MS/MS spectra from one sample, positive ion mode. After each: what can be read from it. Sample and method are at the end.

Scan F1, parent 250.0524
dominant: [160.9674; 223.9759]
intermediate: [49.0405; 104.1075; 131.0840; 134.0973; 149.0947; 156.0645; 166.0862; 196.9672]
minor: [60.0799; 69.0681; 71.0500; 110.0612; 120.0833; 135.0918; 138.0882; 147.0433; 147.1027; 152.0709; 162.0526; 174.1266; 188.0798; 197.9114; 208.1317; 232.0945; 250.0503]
Likely inorganic or metal-containing ion. This scan alone may not settle the call. tR 19.5 min.

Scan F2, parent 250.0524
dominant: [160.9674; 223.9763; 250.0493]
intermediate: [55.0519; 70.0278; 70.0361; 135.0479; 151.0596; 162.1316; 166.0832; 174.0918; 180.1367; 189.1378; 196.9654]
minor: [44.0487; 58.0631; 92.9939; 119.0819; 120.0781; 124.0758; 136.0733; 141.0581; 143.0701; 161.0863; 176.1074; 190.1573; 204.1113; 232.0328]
Likely inorganic or metal-containing ion. This scan alone may not settle the call. tR 20.0 min.

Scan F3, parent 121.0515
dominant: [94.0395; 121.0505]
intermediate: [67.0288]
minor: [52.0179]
Likely Purine, c1ncc2nc[nH]c2n1 (C5H4N4, [M+H]+). tR 20.2 min.
Assigned peaks: 52.0179 C3H2N+ (C2H3N3 lost); 67.0288 C3H3N2+ (C2H2N2 lost); 94.0395 C4H4N3+ (HCN lost); 121.0505 precursor
Ranked candidates for C5H4N4 [M+H]+: Purine, c1ncc2nc[nH]c2n1, p=0.86; none of these, p=0.14

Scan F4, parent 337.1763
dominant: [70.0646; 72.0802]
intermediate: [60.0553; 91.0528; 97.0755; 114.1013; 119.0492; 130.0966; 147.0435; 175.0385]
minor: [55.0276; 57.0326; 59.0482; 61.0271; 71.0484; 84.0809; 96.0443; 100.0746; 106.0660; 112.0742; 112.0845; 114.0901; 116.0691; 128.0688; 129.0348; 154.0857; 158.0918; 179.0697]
Small ions: 158.0918 C6H12N3O2+, 97.0755 C5H9N2+, 96.0443 C5H6NO+, 84.0809 C5H10N+, 72.0802 C4H10N+, 70.0646 C4H8N+. tR 20.3 min.

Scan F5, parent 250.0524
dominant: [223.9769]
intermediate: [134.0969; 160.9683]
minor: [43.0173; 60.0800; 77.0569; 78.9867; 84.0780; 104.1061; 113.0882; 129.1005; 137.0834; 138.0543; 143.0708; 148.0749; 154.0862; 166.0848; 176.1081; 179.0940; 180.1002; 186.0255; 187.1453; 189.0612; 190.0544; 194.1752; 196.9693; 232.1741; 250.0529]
Likely inorganic or metal-containing ion. This scan alone may not settle the call. tR 20.5 min.

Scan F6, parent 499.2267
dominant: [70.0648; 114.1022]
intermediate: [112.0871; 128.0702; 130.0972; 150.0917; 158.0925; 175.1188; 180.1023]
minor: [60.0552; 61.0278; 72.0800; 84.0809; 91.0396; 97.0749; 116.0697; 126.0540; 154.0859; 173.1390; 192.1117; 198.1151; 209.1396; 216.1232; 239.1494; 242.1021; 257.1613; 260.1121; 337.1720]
Ion formula probably C18H35N4O12+. tR 20.6 min.
Assigned peaks: 70.0648 C4H8N+; 72.0800 C4H10N+; 84.0809 C5H10N+; 91.0396 C3H7O3+; 97.0749 C5H9N2+; 112.0871 C5H10N3+; 114.1022 C5H12N3+; 116.0697 C5H10NO2+; 128.0702 C6H10NO2+; 130.0972 C5H12N3O+; 150.0917 C9H12NO+; 154.0859 C8H12NO2+; 158.0925 C6H12N3O2+; 173.1390 C7H17N4O+; 175.1188 C6H15N4O2+; 180.1023 C10H14NO2+; 209.1396 C10H17N4O+; 216.1232 C10H18NO4+; 242.1021 C11H16NO5+; 257.1613 C11H21N4O3+; 260.1121 C11H18NO6+; 337.1720 C12H25N4O7+
Ranked candidates for C18H34N4O12 [M+H]+: NC(N)=NCCCC(NCC1(O)OCC(O)C(OC2OC(CO)C(O)C(O)C2O)C1O)C(=O)O, p=0.17; N2-Maltulosylarginine, N=C(N)NCCCC(NCC1(O)OCC(OC2OC(CO)C(O)C(O)C2O)C(O)C1O)C(=O)O, p=0.04; none of these, p=0.79

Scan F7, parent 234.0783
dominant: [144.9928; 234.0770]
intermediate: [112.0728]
Ion C7H17NNaO4S+, likely [M+Na]+ of C7H17NO4S; structure open. Likely class: Organic sulfonic acids and derivatives. tR 20.7 min.
Assigned peaks: 112.0728 C4H11NNaO+; 144.9928 C3H6NaO3S+ (C4H11NO lost); 234.0770 precursor
Ranked candidates for C7H17NO4S [M+Na]+: C[N+](C)(CCO)CCCS(=O)(=O)[O-], p=0.51; none of these, p=0.49

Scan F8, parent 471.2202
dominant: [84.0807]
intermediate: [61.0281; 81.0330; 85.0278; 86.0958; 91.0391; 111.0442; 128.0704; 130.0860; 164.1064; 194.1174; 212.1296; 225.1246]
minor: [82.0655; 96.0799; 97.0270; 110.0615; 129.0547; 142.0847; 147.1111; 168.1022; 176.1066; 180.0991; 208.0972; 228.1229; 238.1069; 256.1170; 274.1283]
Ion formula probably C18H35N2O12+. tR 20.8 min.
Assigned peaks: 61.0281 C2H5O2+; 81.0330 C5H5O+; 82.0655 C5H8N+; 84.0807 C5H10N+; 85.0278 C4H5O2+; 86.0958 C5H12N+; 91.0391 C3H7O3+; 96.0799 C6H10N+; 111.0442 C6H7O2+; 128.0704 C6H10NO2+; 129.0547 C6H9O3+; 130.0860 C6H12NO2+; 164.1064 C10H14NO+; 168.1022 C9H14NO2+; 176.1066 C11H14NO+; 194.1174 C11H16NO2+; 208.0972 C11H14NO3+; 212.1296 C14H16N2+•; 228.1229 C11H18NO4+; 238.1069 C12H16NO4+; 256.1170 C12H18NO5+; 274.1283 C12H20NO6+
Ranked candidates for C18H34N2O12 [M+H]+: NC(CCCCNCC(=O)C(O)C(OC1OC(CO)C(O)C(O)C1O)C(O)CO)C(=O)O, p=0.18; NC(CCCCNCC1(O)OCC(O)C(OC2OC(CO)C(O)C(O)C2O)C1O)C(=O)O, p=0.05; O=C(O)C(CCCCNCC(=O)C(O)C(O)C(O)CO)NCC(=O)C(O)C(O)C(O)CO, p=0.03; none of these, p=0.74

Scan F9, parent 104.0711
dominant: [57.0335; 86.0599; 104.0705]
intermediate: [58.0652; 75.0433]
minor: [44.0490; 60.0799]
[M+H]+ of C4H9NO2; probably 3-aminoisobutanoic acid, CC(CN)C(=O)O or a near isomer. Likely class: Carboxylic acids and derivatives. tR 21.0 min.
Assigned peaks: 57.0335 C3H5O+ (CH5NO lost); 58.0652 C3H8N+ (CH2O2 lost); 60.0799 C3H10N+ (CO2 lost); 75.0433 C3H7O2+ (CH3N lost); 86.0599 C4H8NO+ (H2O lost); 104.0705 precursor
Ranked candidates for C4H9NO2 [M+H]+: 3-aminoisobutanoic acid, CC(CN)C(=O)O, p=0.46; none of these, p=0.54

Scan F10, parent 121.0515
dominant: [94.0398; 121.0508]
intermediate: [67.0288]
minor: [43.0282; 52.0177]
Likely Purine, c1ncc2nc[nH]c2n1 (C5H4N4, [M+H]+). tR 21.1 min.
Assigned peaks: 52.0177 C3H2N+ (C2H3N3 lost); 67.0288 C3H3N2+ (C2H2N2 lost); 94.0398 C4H4N3+ (HCN lost); 121.0508 precursor
Ranked candidates for C5H4N4 [M+H]+: Purine, c1ncc2nc[nH]c2n1, p=0.86; none of these, p=0.14

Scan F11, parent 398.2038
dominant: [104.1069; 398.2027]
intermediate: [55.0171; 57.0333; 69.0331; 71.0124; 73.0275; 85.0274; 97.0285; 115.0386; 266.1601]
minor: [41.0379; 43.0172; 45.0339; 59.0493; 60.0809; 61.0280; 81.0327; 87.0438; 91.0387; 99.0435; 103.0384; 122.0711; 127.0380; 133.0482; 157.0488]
Losses from the precursor: C5H8O4 to 266.1601. Small ions: 115.0386 C5H7O3+, 104.1069 C5H14NO+, 103.0384 C4H7O3+, 97.0285 C5H5O2+, 87.0438 C4H7O2+, 71.0124 C3H3O2+, 69.0331 C4H5O+, 61.0280 C2H5O2+, 60.0809 C3H10N+, 59.0493 C3H7O+, 57.0333 C3H5O+, 45.0339 C2H5O+, 43.0172 C2H3O+. tR 21.4 min.

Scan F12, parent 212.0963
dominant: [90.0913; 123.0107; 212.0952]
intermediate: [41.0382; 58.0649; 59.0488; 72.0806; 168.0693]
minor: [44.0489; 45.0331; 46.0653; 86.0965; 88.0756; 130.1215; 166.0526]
Ion formula C7H18NO4S+; adduct and structure open. Likely class: Organic sulfonic acids and derivatives. tR 21.8 min.
Assigned peaks: 41.0382 C3H5+; 45.0331 C2H5O+; 46.0653 C2H8N+; 58.0649 C3H8N+; 59.0488 C3H7O+; 72.0806 C4H10N+; 88.0756 C4H10NO+; 90.0913 C4H12NO+; 123.0107 C3H7O3S+ (C4H11NO lost); 168.0693 C5H14NO3S+ (C2H4O lost); 212.0952 precursor
Ranked candidates for C7H17NO4S [M+H]+: C[N+](C)(CCO)CCCS(=O)(=O)[O-], p=0.30; none of these, p=0.70

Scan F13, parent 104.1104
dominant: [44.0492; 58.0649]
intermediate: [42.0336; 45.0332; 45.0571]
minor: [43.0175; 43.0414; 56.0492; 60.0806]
Not annotated. tR 21.9 min.

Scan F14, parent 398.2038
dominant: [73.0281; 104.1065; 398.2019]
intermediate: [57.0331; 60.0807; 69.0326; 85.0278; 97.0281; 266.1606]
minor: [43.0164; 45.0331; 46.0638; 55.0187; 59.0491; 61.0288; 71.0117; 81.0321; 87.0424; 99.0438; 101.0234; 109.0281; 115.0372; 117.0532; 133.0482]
Small ions: 109.0281 C6H5O2+, 104.1065 C5H14NO+, 99.0438 C5H7O2+, 97.0281 C5H5O2+, 85.0278 C4H5O2+, 73.0281 C3H5O2+, 61.0288 C2H5O2+, 60.0807 C3H10N+, 57.0331 C3H5O+, 45.0331 C2H5O+. tR 22.5 min.

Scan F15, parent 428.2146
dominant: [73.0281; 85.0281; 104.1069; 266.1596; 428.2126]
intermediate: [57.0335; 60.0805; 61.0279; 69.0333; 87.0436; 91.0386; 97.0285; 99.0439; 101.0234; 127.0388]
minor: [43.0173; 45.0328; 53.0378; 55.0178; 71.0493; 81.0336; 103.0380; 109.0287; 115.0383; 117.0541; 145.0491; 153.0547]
Ion formula probably C17H34NO11+. This spectrum alone may not be enough to confirm it. tR 22.7 min.
Assigned peaks: 43.0173 C2H3O+; 45.0328 C2H5O+; 57.0335 C3H5O+; 61.0279 C2H5O2+; 69.0333 C4H5O+; 73.0281 C3H5O2+; 81.0336 C5H5O+; 85.0281 C4H5O2+; 87.0436 C4H7O2+; 91.0386 C3H7O3+; 97.0285 C5H5O2+; 99.0439 C5H7O2+; 101.0234 C4H5O3+; 109.0287 C6H5O2+; 127.0388 C6H7O3+; 145.0491 C6H9O4+; 266.1596 C11H24NO6+; 428.2126 precursor

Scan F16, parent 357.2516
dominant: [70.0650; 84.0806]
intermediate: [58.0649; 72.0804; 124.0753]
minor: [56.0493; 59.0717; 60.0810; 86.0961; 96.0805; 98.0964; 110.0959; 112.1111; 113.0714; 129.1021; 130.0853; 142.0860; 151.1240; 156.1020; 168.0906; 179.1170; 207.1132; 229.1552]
Ion formula probably C17H33N4O4+. This spectrum alone may not be enough to confirm it. tR 22.8 min.
Assigned peaks: 56.0493 C3H6N+; 58.0649 C3H8N+; 60.0810 C3H10N+; 70.0650 C4H8N+; 72.0804 C4H10N+; 84.0806 C5H10N+; 96.0805 C6H10N+; 110.0959 C7H12N+; 113.0714 C5H9N2O+; 124.0753 C7H10NO+; 142.0860 C7H12NO2+; 179.1170 C10H15N2O+; 229.1552 C11H21N2O3+

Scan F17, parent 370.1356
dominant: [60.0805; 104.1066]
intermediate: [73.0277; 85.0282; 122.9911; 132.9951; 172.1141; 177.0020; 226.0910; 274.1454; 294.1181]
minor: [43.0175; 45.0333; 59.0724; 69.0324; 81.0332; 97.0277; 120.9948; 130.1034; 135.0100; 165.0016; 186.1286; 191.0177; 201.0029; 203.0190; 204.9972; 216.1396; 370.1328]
Small ions: 104.1066 C5H14NO+, 85.0282 C4H5O2+, 81.0332 C5H5O+, 73.0277 C3H5O2+, 60.0805 C3H10N+, 45.0333 C2H5O+. tR 23.0 min.

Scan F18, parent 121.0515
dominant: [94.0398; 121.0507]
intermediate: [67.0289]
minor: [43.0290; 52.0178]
Likely Purine, c1ncc2nc[nH]c2n1 (C5H4N4, [M+H]+). tR 23.2 min.
Assigned peaks: 52.0178 C3H2N+ (C2H3N3 lost); 67.0289 C3H3N2+ (C2H2N2 lost); 94.0398 C4H4N3+ (HCN lost); 121.0507 precursor
Ranked candidates for C5H4N4 [M+H]+: Purine, c1ncc2nc[nH]c2n1, p=0.86; none of these, p=0.14

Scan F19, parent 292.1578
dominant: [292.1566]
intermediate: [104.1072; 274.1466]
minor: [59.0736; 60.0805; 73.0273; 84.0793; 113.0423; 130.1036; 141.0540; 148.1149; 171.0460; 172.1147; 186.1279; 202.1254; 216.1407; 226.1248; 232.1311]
Small ions: 104.1072 C5H14NO+, 60.0805 C3H10N+. tR 23.3 min.

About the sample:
Species: Mus musculus
Mass spectrometer: Agilent 6545 series quadrupole
Strain: C57BL/6
Time: day 7
Mouse group: A
Material: feces
Dataset: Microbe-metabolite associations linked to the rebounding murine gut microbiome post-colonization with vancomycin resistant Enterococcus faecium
